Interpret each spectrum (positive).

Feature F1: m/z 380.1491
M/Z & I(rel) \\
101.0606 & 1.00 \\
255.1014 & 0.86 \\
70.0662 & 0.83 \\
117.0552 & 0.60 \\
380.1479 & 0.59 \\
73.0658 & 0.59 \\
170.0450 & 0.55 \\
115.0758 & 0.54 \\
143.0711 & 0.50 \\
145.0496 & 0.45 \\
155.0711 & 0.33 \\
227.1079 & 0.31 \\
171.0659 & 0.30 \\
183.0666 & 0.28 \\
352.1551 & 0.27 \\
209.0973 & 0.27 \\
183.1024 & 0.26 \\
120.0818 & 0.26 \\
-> Losses from the precursor: CO to 352.1551. By mass alone: 155.0711 C8H11O3+, 143.0711 C7H11O3+, 120.0818 C8H10N+, 117.0552 C5H9O3+, 115.0758 C6H11O2+, 101.0606 C5H9O2+, 73.0658 C4H9O+. Elutes at 208 s.

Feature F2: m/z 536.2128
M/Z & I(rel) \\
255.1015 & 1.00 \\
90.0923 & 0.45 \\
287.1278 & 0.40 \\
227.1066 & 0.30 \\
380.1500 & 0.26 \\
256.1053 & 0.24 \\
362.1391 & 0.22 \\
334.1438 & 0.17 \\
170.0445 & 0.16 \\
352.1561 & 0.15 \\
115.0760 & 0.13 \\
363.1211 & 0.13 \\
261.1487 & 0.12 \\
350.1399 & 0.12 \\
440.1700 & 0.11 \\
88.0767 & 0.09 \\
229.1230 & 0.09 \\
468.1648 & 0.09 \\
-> By mass alone: 115.0760 C6H11O2+, 90.0923 C4H12NO+, 88.0767 C4H10NO+. Elutes at 209 s.

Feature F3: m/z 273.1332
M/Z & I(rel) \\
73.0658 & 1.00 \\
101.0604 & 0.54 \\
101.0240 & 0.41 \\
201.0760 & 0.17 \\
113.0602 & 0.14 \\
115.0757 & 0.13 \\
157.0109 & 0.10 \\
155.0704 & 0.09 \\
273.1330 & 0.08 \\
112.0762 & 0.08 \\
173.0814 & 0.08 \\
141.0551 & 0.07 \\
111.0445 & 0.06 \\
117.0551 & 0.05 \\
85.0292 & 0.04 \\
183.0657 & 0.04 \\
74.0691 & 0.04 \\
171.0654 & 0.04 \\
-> Formula candidates: C13H21O6+ (score 0.84, explains 83%). Top candidate: [M+H]+ of C13H20O6. Under C13H21O6+: main product ions: 201.0760 C9H13O5+, 183.0657 C9H11O4+, 173.0814 C8H13O4+, 155.0704 C8H11O3+, 141.0551 C7H9O3+, 117.0551 C5H9O3+, 115.0757 C6H11O2+, 113.0602 C6H9O2+, 111.0445 C6H7O2+, 101.0604 C5H9O2+, 101.0240 C4H5O3+, 85.0292 C4H5O2+, 73.0658 C4H9O+. Elutes at 209 s.

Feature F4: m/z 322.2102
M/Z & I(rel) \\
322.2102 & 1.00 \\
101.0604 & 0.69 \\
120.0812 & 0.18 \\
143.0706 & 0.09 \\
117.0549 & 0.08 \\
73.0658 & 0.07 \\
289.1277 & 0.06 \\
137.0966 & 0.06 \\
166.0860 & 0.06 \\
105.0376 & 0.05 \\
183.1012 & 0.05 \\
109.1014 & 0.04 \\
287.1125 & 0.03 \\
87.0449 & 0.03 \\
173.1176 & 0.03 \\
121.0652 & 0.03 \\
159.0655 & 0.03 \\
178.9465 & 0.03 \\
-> By mass alone: 137.0966 C9H13O+, 120.0812 C8H10N+, 117.0549 C5H9O3+, 109.1014 C8H13+, 101.0604 C5H9O2+, 73.0658 C4H9O+. Formula candidates: C15H29N3NaO3+ (score 0.08, explains 79%). Elutes at 207 s.

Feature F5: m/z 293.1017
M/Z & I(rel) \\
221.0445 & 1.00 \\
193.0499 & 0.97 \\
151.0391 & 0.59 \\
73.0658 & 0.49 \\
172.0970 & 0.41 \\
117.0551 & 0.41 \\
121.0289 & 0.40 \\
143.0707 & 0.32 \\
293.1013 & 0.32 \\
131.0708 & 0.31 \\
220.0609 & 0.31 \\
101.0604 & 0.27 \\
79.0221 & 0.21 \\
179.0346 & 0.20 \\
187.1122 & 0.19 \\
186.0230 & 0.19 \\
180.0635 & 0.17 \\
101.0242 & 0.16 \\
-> By mass alone: 143.0707 C7H11O3+, 131.0708 C6H11O3+, 117.0551 C5H9O3+, 101.0604 C5H9O2+, 101.0242 C4H5O3+, 73.0658 C4H9O+. Elutes at 206 s.

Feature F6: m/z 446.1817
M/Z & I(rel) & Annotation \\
380.1491 & 1.00 & C22H22NO5+ (CH6O3 lost) \\
255.1015 & 0.92 & C16H15O3+ \\
227.1070 & 0.43 & C15H15O2+ \\
269.1171 & 0.30 & C17H17O3+ \\
352.1548 & 0.29 & C21H22NO4+ (C2H6O4 lost) \\
350.1396 & 0.28 & C21H20NO4+ (C2H8O4 lost) \\
398.1602 & 0.28 & C22H24NO6+ (CH4O2 lost) \\
297.1124 & 0.26 & C18H17O4+ \\
170.0449 & 0.26 & C7H8NO4+ \\
362.1387 & 0.25 & C22H20NO4+ (CH8O4 lost) \\
253.0855 & 0.25 &  \\
396.1432 & 0.23 &  \\
446.1797 & 0.23 & precursor \\
368.1485 & 0.22 & C18H24O8+• \\
334.1443 & 0.22 & C21H20NO3+ \\
287.1290 & 0.20 & C17H19O4+ \\
412.1751 & 0.18 &  \\
325.1059 & 0.17 &  \\
-> Tentative composition C23H28NO8+. Elutes at 205 s.

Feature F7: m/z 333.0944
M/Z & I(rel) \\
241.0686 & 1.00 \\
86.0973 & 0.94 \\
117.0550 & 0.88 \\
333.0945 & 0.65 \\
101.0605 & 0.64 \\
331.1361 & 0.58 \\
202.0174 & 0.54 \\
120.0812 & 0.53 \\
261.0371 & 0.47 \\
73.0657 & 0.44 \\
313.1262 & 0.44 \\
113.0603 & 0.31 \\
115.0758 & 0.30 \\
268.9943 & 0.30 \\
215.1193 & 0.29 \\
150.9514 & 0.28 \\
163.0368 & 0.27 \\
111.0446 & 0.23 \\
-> By mass alone: 120.0812 C8H10N+, 117.0550 C5H9O3+, 115.0758 C6H11O2+, 113.0603 C6H9O2+, 111.0446 C6H7O2+, 101.0605 C5H9O2+, 86.0973 C5H12N+, 73.0657 C4H9O+. Elutes at 209 s.

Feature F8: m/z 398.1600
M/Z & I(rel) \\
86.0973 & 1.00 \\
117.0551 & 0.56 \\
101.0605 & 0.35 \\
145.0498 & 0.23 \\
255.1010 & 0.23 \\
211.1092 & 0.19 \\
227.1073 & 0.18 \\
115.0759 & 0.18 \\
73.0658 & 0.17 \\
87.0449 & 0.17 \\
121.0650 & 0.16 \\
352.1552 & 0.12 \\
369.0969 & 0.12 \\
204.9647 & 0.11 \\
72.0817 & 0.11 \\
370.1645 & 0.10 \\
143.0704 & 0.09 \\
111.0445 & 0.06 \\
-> Losses from the precursor: CH2O2 to 352.1552. By mass alone: 117.0551 C5H9O3+, 115.0759 C6H11O2+, 111.0445 C6H7O2+, 101.0605 C5H9O2+, 87.0449 C4H7O2+, 86.0973 C5H12N+, 73.0658 C4H9O+, 72.0817 C4H10N+. Elutes at 210 s.

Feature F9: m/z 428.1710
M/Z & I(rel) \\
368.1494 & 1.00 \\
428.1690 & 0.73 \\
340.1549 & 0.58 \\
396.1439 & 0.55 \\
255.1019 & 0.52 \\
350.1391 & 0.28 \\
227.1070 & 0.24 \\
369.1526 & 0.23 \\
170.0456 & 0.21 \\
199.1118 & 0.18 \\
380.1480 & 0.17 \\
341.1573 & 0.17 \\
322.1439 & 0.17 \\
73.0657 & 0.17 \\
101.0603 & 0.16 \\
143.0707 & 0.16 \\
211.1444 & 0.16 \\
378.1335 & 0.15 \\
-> Formula candidates: C23H26NO7+ (score 0.59, explains 75%). Top candidate: [M+H]+ of C23H25NO7. Under C23H26NO7+: fragments: 396.1439 C22H22NO6+, 378.1335 C22H20NO5+, 368.1494 C21H22NO5+, 350.1391 C21H20NO4+, 340.1549 C20H22NO4+, 322.1439 C20H20NO3+, 255.1019 C16H15O3+, 227.1070 C15H15O2+, 199.1118 C14H15O+, 170.0456 C7H8NO4+, 143.0707 C7H11O3+, 101.0603 C5H9O2+, 73.0657 C4H9O+. Elutes at 205 s.

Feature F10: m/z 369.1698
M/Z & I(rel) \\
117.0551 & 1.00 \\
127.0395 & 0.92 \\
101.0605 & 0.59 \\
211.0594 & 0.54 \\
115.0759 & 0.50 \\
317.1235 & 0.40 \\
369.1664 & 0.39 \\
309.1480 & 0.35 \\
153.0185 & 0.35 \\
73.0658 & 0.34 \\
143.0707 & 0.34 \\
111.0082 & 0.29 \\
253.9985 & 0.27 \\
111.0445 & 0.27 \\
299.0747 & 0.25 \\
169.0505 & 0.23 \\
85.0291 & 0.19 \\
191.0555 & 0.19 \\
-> By mass alone: 143.0707 C7H11O3+, 127.0395 C6H7O3+, 117.0551 C5H9O3+, 115.0759 C6H11O2+, 111.0445 C6H7O2+, 111.0082 C5H3O3+, 101.0605 C5H9O2+, 85.0291 C4H5O2+, 73.0658 C4H9O+. Elutes at 209 s.

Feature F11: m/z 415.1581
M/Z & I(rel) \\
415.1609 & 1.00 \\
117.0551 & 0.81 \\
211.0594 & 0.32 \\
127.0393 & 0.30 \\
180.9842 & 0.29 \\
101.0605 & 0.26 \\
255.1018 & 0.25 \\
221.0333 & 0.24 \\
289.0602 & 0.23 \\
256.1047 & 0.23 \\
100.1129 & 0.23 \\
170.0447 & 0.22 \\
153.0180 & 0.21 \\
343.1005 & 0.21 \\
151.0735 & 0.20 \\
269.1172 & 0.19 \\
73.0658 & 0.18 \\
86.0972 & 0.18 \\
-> By mass alone: 117.0551 C5H9O3+, 101.0605 C5H9O2+, 100.1129 C6H14N+, 86.0972 C5H12N+, 73.0658 C4H9O+. Elutes at 207 s.

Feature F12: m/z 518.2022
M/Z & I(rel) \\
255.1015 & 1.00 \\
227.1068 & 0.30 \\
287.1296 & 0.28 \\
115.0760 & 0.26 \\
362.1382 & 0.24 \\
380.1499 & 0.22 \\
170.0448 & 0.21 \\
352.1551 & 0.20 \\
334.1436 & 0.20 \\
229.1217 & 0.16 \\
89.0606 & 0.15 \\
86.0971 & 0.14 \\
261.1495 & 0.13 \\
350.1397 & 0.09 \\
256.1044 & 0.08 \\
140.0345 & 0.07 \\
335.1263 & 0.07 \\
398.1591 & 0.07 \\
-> Formula candidates: C26H32NO10+ (score 0.88, explains 92%). Under C26H32NO10+: fragment formulas: 380.1499 C22H22NO5+, 352.1551 C21H22NO4+, 350.1397 C21H20NO4+, 334.1436 C21H20NO3+, 287.1296 C17H19O4+, 261.1495 C16H21O3+, 255.1015 C16H15O3+, 227.1068 C15H15O2+, 170.0448 C7H8NO4+, 115.0760 C6H11O2+, 89.0606 C4H9O2+. Elutes at 209 s.

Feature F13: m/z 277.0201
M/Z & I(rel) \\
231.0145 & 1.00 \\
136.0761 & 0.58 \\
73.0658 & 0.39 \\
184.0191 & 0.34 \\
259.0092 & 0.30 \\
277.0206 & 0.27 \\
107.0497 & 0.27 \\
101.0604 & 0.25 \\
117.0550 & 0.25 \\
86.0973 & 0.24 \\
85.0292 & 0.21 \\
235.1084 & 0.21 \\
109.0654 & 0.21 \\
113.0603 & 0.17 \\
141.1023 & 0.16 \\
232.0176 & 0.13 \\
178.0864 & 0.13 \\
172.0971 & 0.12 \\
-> Losses from the precursor: CH2O2 to 231.0145. By mass alone: 85.0292 C4H5O2+, 73.0658 C4H9O+. Elutes at 207 s.

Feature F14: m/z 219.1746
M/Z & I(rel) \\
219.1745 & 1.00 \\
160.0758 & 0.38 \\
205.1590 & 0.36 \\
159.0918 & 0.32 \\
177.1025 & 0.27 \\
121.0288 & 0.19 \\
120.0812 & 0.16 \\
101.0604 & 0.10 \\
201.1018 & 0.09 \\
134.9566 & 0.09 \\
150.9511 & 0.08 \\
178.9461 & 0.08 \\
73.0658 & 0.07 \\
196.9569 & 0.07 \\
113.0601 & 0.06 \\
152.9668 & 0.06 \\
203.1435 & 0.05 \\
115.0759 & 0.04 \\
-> By mass alone: 73.0658 C4H9O+. Elutes at 205 s.

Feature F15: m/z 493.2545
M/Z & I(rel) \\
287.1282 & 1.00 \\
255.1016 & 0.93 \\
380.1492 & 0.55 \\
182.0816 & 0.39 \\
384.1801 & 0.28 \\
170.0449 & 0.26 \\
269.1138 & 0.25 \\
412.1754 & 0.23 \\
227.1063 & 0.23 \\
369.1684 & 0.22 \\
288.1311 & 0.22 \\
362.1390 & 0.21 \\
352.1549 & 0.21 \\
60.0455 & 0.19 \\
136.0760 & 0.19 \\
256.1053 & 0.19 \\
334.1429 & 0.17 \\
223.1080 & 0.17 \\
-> Formula candidates: C25H37N2O8+ (score 0.38, explains 83%). Elutes at 207 s.

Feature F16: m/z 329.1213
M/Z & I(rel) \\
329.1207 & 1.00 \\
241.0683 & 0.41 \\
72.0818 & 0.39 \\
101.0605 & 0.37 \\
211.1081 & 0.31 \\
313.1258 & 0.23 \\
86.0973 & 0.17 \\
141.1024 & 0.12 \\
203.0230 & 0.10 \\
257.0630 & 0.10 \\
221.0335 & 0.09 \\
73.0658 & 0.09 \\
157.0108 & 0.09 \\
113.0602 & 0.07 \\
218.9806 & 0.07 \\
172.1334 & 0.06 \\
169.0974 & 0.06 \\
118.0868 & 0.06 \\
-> By mass alone: 118.0868 C5H12NO2+, 113.0602 C6H9O2+, 101.0605 C5H9O2+, 86.0973 C5H12N+, 73.0658 C4H9O+. Elutes at 204 s.

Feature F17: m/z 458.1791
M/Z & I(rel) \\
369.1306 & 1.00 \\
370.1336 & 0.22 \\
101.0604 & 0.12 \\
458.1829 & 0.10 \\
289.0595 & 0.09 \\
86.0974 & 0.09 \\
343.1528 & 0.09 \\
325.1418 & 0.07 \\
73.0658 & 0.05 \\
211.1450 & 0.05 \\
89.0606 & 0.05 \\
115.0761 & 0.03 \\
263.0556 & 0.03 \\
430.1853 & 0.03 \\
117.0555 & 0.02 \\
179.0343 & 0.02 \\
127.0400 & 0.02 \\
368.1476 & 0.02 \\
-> By mass alone: 101.0604 C5H9O2+, 86.0974 C5H12N+. Elutes at 204 s.

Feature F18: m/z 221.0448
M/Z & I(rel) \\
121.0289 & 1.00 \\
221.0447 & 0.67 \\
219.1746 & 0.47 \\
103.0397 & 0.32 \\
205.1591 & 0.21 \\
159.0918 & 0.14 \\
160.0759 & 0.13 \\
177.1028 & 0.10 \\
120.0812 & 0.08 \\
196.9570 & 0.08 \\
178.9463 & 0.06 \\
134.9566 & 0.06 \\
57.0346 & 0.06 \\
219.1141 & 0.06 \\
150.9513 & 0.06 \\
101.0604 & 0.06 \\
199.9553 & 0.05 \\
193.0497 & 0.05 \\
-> Unknown. Elutes at 204 s.

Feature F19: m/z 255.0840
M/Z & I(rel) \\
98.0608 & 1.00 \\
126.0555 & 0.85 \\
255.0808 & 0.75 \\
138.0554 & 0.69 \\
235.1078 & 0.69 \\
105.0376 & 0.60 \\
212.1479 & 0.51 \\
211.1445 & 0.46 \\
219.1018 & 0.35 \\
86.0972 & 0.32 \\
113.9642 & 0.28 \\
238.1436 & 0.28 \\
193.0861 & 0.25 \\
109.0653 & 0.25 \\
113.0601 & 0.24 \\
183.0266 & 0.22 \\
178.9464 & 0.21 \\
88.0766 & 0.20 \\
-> By mass alone: 138.0554 C7H8NO2+, 126.0555 C6H8NO2+, 113.0601 C6H9O2+, 109.0653 C7H9O+, 98.0608 C5H8NO+. Elutes at 208 s.

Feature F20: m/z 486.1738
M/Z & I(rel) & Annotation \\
486.1735 & 1.00 & precursor \\
211.1447 & 0.12 &  \\
468.1642 & 0.10 & C23H27NNaO8+ (H2O lost) \\
86.0971 & 0.08 & C5H12N+ \\
323.0534 & 0.07 & C16H12NaO6+ \\
70.0662 & 0.06 & C4H8N+ \\
152.9896 & 0.04 &  \\
117.0549 & 0.03 & C5H9O3+ \\
134.9792 & 0.03 &  \\
115.0760 & 0.03 & C6H11O2+ \\
440.1674 & 0.03 &  \\
101.0603 & 0.03 & C5H9O2+ \\
425.1590 & 0.03 & C22H26NaO7+ (CH3NO2 lost) \\
355.0459 & 0.03 &  \\
243.1014 & 0.03 & C15H15O3+ \\
127.0401 & 0.02 & C6H7O3+ \\
450.1550 & 0.02 &  \\
470.1781 & 0.02 &  \\
-> Tentative composition C23H29NNaO9+. Elutes at 208 s.

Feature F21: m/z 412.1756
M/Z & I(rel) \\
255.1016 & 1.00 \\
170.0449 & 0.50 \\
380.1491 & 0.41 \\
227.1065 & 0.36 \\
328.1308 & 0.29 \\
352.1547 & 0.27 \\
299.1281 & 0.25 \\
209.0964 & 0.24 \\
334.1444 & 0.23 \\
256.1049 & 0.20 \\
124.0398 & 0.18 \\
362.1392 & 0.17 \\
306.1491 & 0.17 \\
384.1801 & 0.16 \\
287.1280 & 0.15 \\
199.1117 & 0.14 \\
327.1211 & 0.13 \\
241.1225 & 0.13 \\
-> Reads as metal adduct ion. Elutes at 208 s.

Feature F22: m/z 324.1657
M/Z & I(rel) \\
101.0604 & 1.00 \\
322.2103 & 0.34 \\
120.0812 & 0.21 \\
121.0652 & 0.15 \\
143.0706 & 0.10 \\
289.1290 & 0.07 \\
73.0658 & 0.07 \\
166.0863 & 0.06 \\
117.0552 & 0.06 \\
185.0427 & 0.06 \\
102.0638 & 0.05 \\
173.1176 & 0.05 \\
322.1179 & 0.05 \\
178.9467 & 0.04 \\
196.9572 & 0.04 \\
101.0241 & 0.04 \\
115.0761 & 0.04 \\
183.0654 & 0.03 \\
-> By mass alone: 121.0652 C8H9O+, 120.0812 C8H10N+, 117.0552 C5H9O3+, 101.0604 C5H9O2+, 73.0658 C4H9O+. Elutes at 206 s.

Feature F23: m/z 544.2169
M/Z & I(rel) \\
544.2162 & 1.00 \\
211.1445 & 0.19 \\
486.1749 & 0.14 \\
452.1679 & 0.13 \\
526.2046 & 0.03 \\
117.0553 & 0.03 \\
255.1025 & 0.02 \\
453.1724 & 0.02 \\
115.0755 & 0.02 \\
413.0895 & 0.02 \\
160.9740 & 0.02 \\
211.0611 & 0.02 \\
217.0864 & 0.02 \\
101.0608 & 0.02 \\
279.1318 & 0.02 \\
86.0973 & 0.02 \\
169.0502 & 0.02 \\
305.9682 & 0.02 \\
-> By mass alone: 117.0553 C5H9O3+, 101.0608 C5H9O2+, 86.0973 C5H12N+. Elutes at 204 s.

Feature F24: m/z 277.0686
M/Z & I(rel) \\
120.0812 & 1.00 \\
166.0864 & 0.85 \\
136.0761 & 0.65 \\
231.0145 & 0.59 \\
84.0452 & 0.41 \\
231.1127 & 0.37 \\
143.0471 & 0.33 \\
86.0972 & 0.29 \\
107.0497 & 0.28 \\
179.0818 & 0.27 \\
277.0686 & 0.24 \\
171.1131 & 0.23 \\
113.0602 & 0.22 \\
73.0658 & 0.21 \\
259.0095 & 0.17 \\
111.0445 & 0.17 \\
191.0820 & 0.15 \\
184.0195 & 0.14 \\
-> By mass alone: 113.0602 C6H9O2+, 111.0445 C6H7O2+, 107.0497 C7H7O+, 86.0972 C5H12N+, 84.0452 C4H6NO+. Elutes at 210 s.

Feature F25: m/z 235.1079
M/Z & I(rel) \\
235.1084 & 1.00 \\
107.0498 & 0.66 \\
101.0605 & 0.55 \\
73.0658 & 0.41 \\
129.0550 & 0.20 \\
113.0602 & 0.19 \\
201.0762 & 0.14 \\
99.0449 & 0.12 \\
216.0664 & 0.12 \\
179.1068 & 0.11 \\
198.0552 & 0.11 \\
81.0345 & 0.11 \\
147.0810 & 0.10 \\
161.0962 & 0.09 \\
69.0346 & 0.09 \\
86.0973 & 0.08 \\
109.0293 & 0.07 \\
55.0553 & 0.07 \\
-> Formula candidates: C12H15N2O3+ (score 0.54, explains 76%). Top candidate: [M+H]+ of C12H14N2O3. Under C12H15N2O3+: fragment formulas: 179.1068 C11H15O2+, 161.0962 C11H13O+, 147.0810 C10H11O+, 129.0550 C6H9O3+, 113.0602 C6H9O2+, 109.0293 C6H5O2+, 107.0498 C7H7O+, 101.0605 C5H9O2+, 99.0449 C5H7O2+, 81.0345 C5H5O+, 73.0658 C4H9O+, 69.0346 C4H5O+, 55.0553 C4H7+. Elutes at 210 s.

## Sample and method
Organism: Fusarium fujikuroi
MS platform: Q Exactive
Sample metadata: treatment: conditioned medium of R. solanacearum ΔrmyA mutant (no ralsolamycin); material: culture extract; medium: low-nitrogen ICI medium (6 mM NH4NO3)
Project: Fusarium
Keywords: Co-Culture 10% ICI 100% ICI
MassIVE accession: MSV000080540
